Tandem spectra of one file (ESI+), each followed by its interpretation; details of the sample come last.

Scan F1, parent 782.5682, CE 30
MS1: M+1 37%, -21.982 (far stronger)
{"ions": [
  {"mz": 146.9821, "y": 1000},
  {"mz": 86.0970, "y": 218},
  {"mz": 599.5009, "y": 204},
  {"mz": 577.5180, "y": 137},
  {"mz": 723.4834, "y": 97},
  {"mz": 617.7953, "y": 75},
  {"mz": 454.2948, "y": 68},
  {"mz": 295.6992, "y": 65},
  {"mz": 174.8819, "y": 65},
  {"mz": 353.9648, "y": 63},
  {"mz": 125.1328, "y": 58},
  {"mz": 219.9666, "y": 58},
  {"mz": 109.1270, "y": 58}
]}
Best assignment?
Probably PC 34:1, C42H82NO8P, as [M+Na]+. Estimated probability 0.72. Observed at 34.3 min.

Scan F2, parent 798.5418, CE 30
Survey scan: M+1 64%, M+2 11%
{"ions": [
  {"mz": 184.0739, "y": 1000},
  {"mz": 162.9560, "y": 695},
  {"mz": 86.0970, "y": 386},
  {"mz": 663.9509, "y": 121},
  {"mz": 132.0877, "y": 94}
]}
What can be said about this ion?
A weak lead: PC 34:1, C42H82NO8P, [M+K]+. This ion alone may not settle the call. Estimated probability 0.63. Observed at 34.3 min.

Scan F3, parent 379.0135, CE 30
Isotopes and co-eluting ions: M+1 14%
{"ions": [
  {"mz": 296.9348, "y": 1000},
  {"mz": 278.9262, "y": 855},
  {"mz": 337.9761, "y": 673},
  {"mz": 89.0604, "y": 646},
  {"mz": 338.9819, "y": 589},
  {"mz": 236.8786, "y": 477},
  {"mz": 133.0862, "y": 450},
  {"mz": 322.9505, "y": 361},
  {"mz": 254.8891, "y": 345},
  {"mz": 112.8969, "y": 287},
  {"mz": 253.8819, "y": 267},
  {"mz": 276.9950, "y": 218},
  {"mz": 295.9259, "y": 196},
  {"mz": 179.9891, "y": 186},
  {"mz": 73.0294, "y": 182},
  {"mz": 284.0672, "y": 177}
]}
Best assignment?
Reads as inorganic or metal-containing ion. Estimated probability 0.80. Observed at 34.4 min.

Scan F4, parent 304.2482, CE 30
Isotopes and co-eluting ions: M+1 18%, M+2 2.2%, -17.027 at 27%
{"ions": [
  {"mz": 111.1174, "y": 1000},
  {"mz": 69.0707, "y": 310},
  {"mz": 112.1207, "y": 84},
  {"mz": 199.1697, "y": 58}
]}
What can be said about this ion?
Likely 2,2,4-Trimethyl-1,3-pentadienol diisobutyrate, CC(C)C(=O)OCC(C)(C)C(OC(=O)C(C)C)C(C)C (C16H30O4, [M+NH4]+). Estimated probability 0.87. Observed at 34.4 min.
Possible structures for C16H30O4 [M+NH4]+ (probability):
2,2,4-Trimethyl-1,3-pentadienol diisobutyrate, CC(C)C(=O)OCC(C)(C)C(OC(=O)C(C)C)C(C)C 0.87
(3-butanoyloxy-2,2,4-trimethylpentyl) butanoate, CCCC(=O)OCC(C)(C)C(OC(=O)CCC)C(C)C 0.04
something else 0.09

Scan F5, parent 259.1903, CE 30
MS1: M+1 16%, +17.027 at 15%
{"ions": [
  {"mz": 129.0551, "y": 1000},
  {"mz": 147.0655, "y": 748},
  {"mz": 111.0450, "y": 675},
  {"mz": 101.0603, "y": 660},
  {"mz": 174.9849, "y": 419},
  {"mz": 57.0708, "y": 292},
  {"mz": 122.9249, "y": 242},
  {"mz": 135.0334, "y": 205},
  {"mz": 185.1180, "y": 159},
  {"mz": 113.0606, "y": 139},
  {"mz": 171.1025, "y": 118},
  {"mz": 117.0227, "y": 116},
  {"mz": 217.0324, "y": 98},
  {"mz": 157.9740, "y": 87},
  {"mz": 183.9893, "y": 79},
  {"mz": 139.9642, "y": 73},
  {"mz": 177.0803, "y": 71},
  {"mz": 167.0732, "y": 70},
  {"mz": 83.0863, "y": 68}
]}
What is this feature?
[M+H]+ of C14H26O4; best candidate, uncertain: dibutyladipate, CCCCOC(=O)CCCCC(=O)OCCCC. Estimated probability 0.55. Observed at 34.5 min.
Possible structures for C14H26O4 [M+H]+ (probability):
dibutyladipate, CCCCOC(=O)CCCCC(=O)OCCCC 0.55
Diisobutyl adipate, CC(C)COC(=O)CCCCC(=O)OCC(C)C 0.19
something else 0.26

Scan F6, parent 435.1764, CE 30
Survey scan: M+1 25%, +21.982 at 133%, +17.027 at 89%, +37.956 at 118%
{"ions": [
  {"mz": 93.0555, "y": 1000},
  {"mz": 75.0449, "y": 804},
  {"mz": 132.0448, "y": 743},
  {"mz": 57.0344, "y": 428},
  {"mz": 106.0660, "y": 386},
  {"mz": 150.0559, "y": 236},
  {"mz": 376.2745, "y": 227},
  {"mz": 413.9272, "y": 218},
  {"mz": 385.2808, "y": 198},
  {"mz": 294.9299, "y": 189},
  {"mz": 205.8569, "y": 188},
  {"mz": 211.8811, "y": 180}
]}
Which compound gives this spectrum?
Ion formula probably C21H27N2O8+. Estimated probability 0.63. Observed at 34.5 min.
Possible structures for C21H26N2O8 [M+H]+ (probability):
O=C(Nc1ccc(Cc2ccc(NC(=O)OCC(O)CO)cc2)cc1)OCC(O)CO (in silico) 0.18
something else 0.82

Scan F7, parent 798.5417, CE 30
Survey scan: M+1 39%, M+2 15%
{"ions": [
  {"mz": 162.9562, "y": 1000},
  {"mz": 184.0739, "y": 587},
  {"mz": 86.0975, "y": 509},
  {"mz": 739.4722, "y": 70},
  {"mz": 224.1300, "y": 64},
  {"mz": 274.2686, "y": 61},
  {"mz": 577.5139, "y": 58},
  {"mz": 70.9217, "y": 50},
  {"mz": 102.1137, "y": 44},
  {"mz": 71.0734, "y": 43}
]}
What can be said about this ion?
Ion C42H82KNO8P+, likely [M+K]+ of C42H82NO8P; structure open. Class: Glycerophospholipids. Estimated probability 0.87. Observed at 34.6 min.

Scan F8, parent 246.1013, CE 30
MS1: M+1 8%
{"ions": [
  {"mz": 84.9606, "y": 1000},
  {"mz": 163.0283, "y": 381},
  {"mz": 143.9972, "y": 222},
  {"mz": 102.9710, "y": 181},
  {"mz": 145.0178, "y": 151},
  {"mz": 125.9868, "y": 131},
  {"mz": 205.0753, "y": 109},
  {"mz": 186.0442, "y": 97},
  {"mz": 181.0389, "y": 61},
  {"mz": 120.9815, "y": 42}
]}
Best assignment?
Reads as calcium adduct ion (CaC9H20NO4+). Estimated probability 0.85. Observed at 34.8 min.

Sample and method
Source given for the study: Reticulitermes speratus
Acquired on: Q Exactive
Run details: tissue: Worker midgut content; organism: Reticulitermes speratus; isolate: WMC_MT552
